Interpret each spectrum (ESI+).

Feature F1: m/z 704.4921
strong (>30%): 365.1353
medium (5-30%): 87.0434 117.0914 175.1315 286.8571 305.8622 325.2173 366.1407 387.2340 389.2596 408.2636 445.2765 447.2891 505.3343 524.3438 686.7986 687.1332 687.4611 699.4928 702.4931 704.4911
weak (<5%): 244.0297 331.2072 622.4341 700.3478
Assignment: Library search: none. Formula: undetermined. Small ions: 117.0914 C6H13O2+, 87.0434 C4H7O2+. Eluted at 10.4 min.

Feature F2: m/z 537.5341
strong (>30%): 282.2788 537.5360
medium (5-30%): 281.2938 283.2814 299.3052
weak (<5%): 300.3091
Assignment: [M+H]+ of C34H68N2O2; a weak lead is N-[2-(hexadecanoylamino)ethyl]hexadecanamide, CCCCCCCCCCCCCCCC(=O)NCCNC(=O)CCCCCCCCCCCCCCC or something close to it. Likely class: Fatty Acyls. Confidence 0.68. Eluted at 10.4 min.
Peaks: 281.2938 C18H37N2+; 282.2788 C18H36NO+; 299.3052 C18H39N2O+; 537.5360 precursor
Ranked candidates for C34H68N2O2 [M+H]+: 0.68 N-[2-(hexadecanoylamino)ethyl]hexadecanamide, CCCCCCCCCCCCCCCC(=O)NCCNC(=O)CCCCCCCCCCCCCCC; 0.32 other

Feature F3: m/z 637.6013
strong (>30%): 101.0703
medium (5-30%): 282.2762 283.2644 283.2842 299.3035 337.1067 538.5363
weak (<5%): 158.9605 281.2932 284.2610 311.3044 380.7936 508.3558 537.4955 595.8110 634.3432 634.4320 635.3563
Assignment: Likely inorganic or metal-containing ion. A better scan would help confirm this. Confidence 0.75. Eluted at 10.5 min.

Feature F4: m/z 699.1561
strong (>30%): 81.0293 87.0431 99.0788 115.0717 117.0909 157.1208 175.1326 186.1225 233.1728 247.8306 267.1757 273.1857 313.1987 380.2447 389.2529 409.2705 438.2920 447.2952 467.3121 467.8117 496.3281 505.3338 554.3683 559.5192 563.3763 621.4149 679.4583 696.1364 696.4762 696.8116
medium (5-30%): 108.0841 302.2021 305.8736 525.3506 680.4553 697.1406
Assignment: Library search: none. Formula: undetermined. Small ions: 87.0431 C4H7O2+. Eluted at 10.5 min.

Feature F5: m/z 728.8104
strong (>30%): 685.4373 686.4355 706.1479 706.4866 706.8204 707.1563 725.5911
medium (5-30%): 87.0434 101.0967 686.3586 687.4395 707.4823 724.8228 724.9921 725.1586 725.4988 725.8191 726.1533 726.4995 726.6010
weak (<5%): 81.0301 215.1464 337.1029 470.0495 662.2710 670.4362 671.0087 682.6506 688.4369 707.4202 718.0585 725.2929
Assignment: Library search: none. Formula: undetermined. Small ions: 101.0967 C6H13O+, 87.0434 C4H7O2+. Eluted at 10.6 min.

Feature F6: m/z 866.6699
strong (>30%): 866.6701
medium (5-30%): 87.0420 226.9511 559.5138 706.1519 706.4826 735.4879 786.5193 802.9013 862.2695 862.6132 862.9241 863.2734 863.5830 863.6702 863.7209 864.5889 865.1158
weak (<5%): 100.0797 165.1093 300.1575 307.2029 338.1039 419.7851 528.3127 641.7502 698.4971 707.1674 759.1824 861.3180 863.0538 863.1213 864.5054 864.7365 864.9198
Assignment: Best ion formula, uncertain: C48H93NNaO10+. This ion alone may not settle the call. Eluted at 10.6 min.

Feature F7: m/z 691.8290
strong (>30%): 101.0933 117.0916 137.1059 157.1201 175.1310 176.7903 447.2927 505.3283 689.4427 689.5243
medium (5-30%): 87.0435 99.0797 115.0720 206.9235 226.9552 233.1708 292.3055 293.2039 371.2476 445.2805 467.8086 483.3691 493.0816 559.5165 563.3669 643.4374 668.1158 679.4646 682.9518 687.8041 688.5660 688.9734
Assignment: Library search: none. Formula: undetermined. Small ions: 117.0916 C6H13O2+, 87.0435 C4H7O2+. Eluted at 10.6 min.

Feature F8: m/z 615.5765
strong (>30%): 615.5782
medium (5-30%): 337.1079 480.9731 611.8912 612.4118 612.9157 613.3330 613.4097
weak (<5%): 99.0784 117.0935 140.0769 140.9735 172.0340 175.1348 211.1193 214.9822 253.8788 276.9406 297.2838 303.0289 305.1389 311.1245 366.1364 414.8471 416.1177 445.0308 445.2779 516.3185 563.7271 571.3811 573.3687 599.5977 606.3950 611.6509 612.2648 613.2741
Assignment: Best ion formula, uncertain: C38H76N2NaO2+. This ion alone may not settle the call. Eluted at 10.8 min.

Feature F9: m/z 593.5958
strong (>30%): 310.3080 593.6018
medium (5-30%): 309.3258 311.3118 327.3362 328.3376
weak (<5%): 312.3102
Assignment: Composition C38H77N2O2+; not identified further. A better scan would help confirm this. Eluted at 10.9 min.

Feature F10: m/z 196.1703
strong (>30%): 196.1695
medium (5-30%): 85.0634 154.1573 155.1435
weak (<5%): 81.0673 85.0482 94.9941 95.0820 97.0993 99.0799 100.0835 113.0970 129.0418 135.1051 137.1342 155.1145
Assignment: Composition C12H22NO+; not identified further. A better scan would help confirm this. Eluted at 11.0 min.

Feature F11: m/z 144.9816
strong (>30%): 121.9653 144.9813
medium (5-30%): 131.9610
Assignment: Likely inorganic or metal-containing ion. Confidence 0.80. Eluted at 11.0 min.

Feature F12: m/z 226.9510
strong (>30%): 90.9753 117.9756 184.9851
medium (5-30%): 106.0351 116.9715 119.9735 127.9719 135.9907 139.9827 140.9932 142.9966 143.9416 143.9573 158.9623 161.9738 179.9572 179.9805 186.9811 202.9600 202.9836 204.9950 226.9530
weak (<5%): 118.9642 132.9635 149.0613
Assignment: Likely inorganic or metal-containing ion. Confidence 0.80. Eluted at 11.1 min.

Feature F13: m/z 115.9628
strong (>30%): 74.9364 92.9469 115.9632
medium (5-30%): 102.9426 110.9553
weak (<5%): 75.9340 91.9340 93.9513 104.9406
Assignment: Likely inorganic or metal-containing ion. Confidence 0.80. Eluted at 11.1 min.

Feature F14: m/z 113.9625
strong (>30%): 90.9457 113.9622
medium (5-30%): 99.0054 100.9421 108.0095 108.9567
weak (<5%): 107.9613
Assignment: Likely inorganic or metal-containing ion. Confidence 0.80. Eluted at 11.1 min.

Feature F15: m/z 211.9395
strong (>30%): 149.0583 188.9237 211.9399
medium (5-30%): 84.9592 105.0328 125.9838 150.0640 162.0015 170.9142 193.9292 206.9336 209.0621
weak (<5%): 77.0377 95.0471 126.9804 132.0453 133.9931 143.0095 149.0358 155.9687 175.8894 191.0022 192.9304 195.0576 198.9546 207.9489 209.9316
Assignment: Likely inorganic or metal-containing ion. A better scan would help confirm this. Confidence 0.62. Eluted at 11.2 min.

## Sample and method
Sample origin: Homo sapiens
Instrument: maXis
This injection: material: feces
Title: Danone fermentation study
Accession: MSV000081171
